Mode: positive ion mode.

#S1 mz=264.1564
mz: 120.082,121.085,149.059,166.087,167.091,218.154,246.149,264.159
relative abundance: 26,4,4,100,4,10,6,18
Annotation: [M+H]+ of C15H21NO3; best candidate, uncertain: Phe-C6:0, CCCCCC(=O)NC(Cc1ccccc1)C(=O)O. Likely class: Carboxylic acids and derivatives. Confidence 0.64. Retention time: 263 s.
Structure candidates for C15H21NO3 [M+H]+, most likely first: Phe-C6:0, CCCCCC(=O)NC(Cc1ccccc1)C(=O)O 0.64; 2-(4-methylpentanoylamino)-3-phenylpropanoic acid, CC(C)CCC(=O)NC(Cc1ccccc1)C(=O)O 0.07; something else 0.29
Peaks: m/z 120.082 C8H10N+; m/z 166.087 C9H12NO2+ (loss of C6H10O); m/z 218.154 C14H20NO+ (loss of CH2O2); m/z 246.149 C15H20NO2+ (loss of H2O); m/z 264.159 C15H22NO3+ precursor

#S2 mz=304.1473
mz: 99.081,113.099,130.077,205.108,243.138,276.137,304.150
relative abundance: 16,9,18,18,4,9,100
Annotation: Ion C15H23NNaO4+, likely [M+Na]+ of C15H23NO4; structure open. Another ion of the same compound would help confirm this. Confidence 0.74. Retention time: 264 s.
Peaks: m/z 99.081 C6H11O+; m/z 243.138 C14H20NaO2+ (loss of CH3NO2); m/z 304.150 C15H23NNaO4+ precursor

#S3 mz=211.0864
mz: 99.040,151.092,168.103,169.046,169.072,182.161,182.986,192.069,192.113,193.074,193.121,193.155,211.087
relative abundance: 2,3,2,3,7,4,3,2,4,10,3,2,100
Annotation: Ion formula probably C13H11N2O+. Retention time: 266 s.

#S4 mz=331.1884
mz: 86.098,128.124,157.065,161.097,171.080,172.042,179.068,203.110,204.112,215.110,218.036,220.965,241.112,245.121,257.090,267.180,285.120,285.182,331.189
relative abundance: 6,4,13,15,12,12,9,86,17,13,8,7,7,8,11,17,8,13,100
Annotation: Ion formula probably C20H27O4+. Retention time: 268 s.

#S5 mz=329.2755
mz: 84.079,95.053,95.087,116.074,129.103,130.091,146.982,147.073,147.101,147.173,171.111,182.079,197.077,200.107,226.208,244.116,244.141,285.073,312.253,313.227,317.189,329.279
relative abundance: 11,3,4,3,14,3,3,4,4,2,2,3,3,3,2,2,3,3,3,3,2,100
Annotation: Ion formula probably C18H37N2O3+. Retention time: 275 s.

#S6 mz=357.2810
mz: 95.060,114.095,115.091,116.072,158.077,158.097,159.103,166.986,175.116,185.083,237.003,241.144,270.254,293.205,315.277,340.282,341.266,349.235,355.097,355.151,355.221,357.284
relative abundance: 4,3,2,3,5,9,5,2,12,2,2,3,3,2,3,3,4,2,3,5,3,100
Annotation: Small ions: 116.072 C5H10NO2+. Formula: undetermined. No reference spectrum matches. Retention time: 279 s.

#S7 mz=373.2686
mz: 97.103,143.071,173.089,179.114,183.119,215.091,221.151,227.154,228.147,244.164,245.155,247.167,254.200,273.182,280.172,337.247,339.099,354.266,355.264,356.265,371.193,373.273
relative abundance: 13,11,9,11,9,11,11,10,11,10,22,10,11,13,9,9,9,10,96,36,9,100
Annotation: Ion formula probably C24H37O3+. Retention time: 286 s.

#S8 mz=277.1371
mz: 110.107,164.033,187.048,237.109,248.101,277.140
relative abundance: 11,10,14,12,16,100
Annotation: Ion formula probably C14H22NaO4+. Another ion of the same compound would help confirm this. Retention time: 331 s.

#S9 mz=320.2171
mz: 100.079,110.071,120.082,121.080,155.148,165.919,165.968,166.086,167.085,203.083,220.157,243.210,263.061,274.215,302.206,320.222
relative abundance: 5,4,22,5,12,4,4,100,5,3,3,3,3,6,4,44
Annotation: [M+H]+ of C19H29NO3, probably Phe-C10:0, CCCCCCCCCC(=O)NC(Cc1ccccc1)C(=O)O. Likely class: Carboxylic acids and derivatives. A better scan would help confirm this. Confidence 0.72. Retention time: 346 s.
Structure candidates for C19H29NO3 [M+H]+, most likely first: Phe-C10:0, CCCCCCCCCC(=O)NC(Cc1ccccc1)C(=O)O 0.72; something else 0.28
Peaks: m/z 120.082 C8H10N+ phenylalanine immonium; m/z 166.086 C9H12NO2+ (*NC(Cc1ccccc1)C(=O)O); m/z 167.085 C13H11+; m/z 274.215 C18H28NO+ (loss of CH2O2); m/z 320.222 C19H30NO3+ precursor

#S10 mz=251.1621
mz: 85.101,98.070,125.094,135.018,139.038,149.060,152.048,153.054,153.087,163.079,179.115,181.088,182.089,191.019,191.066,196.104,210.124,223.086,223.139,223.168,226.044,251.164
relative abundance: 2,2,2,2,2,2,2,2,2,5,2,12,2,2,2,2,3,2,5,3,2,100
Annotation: Ion formula probably C15H23O3+. Retention time: 380 s.

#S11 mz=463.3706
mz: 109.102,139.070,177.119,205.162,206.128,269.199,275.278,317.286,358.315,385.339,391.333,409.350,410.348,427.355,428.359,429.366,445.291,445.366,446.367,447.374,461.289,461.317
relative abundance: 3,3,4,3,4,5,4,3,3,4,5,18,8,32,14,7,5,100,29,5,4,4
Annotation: Precursor loses H2O to 445.366, 2 H2O to 427.355. Formula: undetermined. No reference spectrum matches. Retention time: 394 s.

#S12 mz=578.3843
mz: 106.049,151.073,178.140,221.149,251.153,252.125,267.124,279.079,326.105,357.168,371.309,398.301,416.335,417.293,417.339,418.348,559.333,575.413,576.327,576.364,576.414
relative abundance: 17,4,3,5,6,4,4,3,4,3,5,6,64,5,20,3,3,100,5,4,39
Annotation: Precursor loses C6H10O5 to 416.335. Small ions: 106.049 C3H8NO3+. Formula: undetermined. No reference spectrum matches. Retention time: 400 s.

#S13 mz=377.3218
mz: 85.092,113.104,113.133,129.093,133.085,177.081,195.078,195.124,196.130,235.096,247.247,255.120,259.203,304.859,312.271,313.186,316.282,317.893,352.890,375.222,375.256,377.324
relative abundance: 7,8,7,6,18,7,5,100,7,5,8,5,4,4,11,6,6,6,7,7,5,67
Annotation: Ion C21H45O5+, likely [M+H]+ of C21H44O5; structure open. A better scan would help confirm this. Confidence 0.77. Retention time: 406 s.
Structure candidates for C21H44O5 [M+H]+, most likely first: 2-[2-[2-(2-tridecoxyethoxy)ethoxy]ethoxy]ethanol, CCCCCCCCCCCCCOCCOCCOCCOCCO 0.28; 2-[2-[2-(2-tridecan-7-yloxyethoxy)ethoxy]ethoxy]ethanol, CCCCCCC(CCCCCC)OCCOCCOCCOCCO 0.04; 2-[2-[2-(2-tridecan-6-yloxyethoxy)ethoxy]ethoxy]ethanol, CCCCCCCC(CCCCC)OCCOCCOCCOCCO 0.04; 1-[2-[2-[2-(2-hexoxyethoxy)ethoxy]ethoxy]ethoxy]heptane, CCCCCCCOCCOCCOCCOCCOCCCCCC 0.03; 2-[2-[2-(2-tridecan-5-yloxyethoxy)ethoxy]ethoxy]ethanol, CCCCCCCCC(CCCC)OCCOCCOCCOCCO 0.03; something else 0.58
Peaks: m/z 113.133 C8H17+; m/z 129.093 C7H13O2+; m/z 195.124 C8H19O5+; m/z 377.324 C21H45O5+ precursor

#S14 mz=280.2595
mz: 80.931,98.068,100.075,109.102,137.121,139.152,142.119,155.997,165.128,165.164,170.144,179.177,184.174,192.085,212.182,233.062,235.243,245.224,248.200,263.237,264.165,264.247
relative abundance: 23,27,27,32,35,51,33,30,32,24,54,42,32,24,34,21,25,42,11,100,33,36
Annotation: Precursor loses NH3 to 263.237, H2O + NH3 to 245.224. Formula: undetermined. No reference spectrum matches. Retention time: 408 s.

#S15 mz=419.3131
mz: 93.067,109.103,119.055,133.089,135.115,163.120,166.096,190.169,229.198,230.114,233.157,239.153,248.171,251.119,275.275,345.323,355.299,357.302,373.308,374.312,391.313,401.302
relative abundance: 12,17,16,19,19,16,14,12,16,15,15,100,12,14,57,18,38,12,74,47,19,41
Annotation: Ion formula probably C26H43O4+. Much of the strong signal is not assigned to this ion. Retention time: 411 s.

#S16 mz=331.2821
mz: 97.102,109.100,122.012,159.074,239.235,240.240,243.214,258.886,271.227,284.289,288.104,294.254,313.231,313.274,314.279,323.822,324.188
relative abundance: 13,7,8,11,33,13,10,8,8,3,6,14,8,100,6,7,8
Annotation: Ion C19H39O4+, likely [M+H]+ of C19H38O4; structure open. Confidence 0.85. Retention time: 428 s.
Peaks: m/z 97.102 C7H13+; m/z 109.100 C8H13+; m/z 271.227 C16H31O3+ (loss of C3H8O); m/z 313.274 C19H37O3+ (loss of H2O)

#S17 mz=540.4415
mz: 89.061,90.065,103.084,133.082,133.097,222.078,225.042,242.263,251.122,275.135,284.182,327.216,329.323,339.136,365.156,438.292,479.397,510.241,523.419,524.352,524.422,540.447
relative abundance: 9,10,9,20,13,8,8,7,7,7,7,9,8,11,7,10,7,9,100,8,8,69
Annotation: Precursor loses NH3 to 523.419. Small ions: 89.061 C4H9O2+. Formula: undetermined. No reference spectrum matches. Retention time: 435 s.

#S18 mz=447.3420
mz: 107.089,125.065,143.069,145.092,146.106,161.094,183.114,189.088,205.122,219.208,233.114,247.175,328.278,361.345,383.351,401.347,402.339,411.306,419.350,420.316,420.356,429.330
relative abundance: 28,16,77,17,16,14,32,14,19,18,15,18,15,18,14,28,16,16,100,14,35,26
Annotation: Precursor loses CO to 419.350, C3H2O3 to 361.345. Formula: undetermined. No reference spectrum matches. Retention time: 436 s.

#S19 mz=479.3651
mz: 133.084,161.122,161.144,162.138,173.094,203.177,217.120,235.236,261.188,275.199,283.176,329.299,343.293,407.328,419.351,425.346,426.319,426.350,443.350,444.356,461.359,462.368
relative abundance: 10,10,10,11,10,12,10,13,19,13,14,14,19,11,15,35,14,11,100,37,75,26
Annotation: The ion is C29H51O5+. A better scan would help confirm this. Retention time: 437 s.

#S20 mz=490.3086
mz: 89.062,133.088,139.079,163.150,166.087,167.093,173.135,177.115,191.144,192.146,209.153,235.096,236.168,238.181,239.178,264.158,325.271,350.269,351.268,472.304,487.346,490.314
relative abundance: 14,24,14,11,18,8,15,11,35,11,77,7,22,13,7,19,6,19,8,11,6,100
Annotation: Precursor loses H2O to 472.304. Small ions: 163.150 C12H19+, 89.062 C4H9O2+. Often a marker: 89.062 (polyethylene glycol unit); isomers are possible. Formula: undetermined. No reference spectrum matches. Retention time: 440 s.

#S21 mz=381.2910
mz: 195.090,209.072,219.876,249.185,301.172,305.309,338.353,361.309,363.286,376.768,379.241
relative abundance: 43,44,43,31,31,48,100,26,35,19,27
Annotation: The ion is C21H42NaO4+. Another ion of the same compound would help confirm this. Retention time: 463 s.

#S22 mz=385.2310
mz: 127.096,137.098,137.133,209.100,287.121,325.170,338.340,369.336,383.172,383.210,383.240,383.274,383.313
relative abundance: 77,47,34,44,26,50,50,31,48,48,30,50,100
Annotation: Ion formula probably C22H34NaO4+. Another ion of the same compound would help confirm this. Retention time: 466 s.

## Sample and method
Acquired on: maXis
Preparation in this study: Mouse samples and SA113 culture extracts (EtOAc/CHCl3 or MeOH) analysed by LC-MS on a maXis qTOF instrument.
Run type: medium control
Extract: methanol
Strain: SA113
Study: Staphylococcus aureus SA113 - Mice atopic dermatitis experiments
